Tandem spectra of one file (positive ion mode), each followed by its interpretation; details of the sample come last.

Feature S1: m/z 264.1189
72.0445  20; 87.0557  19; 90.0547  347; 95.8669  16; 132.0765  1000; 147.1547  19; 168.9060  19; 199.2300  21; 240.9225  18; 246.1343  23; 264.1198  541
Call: Small ions: 90.0547 C3H8NO2+. No confident formula. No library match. RT = 11.7 min

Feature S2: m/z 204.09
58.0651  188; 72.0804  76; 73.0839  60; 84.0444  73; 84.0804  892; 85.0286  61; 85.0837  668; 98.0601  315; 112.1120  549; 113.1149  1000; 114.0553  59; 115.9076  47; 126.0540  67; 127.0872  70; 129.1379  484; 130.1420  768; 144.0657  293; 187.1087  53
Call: Small ions: 112.1120 C7H14N+, 98.0601 C5H8NO+, 84.0804 C5H10N+, 84.0444 C4H6NO+, 72.0804 C4H10N+, 58.0651 C3H8N+. No confident formula. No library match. RT = 11.7 min

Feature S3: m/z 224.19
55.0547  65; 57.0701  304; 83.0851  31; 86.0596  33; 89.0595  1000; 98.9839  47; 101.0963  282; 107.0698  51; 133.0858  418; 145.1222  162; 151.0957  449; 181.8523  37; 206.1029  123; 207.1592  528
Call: No confident formula. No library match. RT = 11.7 min

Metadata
Sample origin: Homo sapiens
Instrument: Q Exactive
Preparation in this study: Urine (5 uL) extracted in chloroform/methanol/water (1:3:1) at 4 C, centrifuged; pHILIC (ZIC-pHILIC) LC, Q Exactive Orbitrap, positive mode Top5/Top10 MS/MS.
Clinical group: resistant hypertension patients
Method: pHILIC, Q Exactive, positive mode MS/MS
Extract: chloroform/methanol/water (1:3:1)
Smoking: NonSmoker
Material: urine
Project: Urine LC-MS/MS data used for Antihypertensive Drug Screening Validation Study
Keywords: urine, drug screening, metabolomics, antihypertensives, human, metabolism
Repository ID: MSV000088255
